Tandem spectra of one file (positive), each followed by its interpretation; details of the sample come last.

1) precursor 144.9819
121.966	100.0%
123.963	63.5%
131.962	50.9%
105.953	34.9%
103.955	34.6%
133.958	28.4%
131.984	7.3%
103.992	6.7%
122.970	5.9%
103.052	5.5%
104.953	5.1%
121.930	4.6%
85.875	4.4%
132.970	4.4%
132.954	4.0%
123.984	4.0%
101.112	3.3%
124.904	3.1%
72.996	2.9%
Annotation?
Reads as inorganic or metal-containing ion. Confidence 0.80. Eluted at 11.7 min.

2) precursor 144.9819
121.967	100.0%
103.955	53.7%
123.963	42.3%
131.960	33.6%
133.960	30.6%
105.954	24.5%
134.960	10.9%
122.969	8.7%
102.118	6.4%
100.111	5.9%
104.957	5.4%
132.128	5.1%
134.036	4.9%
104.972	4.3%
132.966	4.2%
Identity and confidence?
Reads as inorganic or metal-containing ion. Confidence 0.80. Eluted at 13.3 min.

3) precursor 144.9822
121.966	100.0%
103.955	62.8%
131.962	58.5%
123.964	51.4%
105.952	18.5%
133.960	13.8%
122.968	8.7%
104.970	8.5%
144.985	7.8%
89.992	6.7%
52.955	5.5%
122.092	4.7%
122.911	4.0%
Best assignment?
Reads as inorganic or metal-containing ion. Confidence 0.80. Eluted at 12.8 min.

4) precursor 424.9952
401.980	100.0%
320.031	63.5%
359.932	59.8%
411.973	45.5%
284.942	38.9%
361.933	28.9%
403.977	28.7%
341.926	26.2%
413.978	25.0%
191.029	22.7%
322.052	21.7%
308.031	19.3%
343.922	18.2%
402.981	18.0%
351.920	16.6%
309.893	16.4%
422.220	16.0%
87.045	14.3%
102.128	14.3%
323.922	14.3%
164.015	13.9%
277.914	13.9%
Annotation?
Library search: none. No formula scored well. Low-mass fragments fit 102.128 C6H16N+, 87.045 C4H7O2+. Eluted at 12.3 min.

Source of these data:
Instrument: maXis
Study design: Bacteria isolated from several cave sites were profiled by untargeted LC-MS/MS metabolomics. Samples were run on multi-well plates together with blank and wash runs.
Run type: blank
Study: Cave Bacteria Metabolic Profiling
Tags: Cave Bacteria
MassIVE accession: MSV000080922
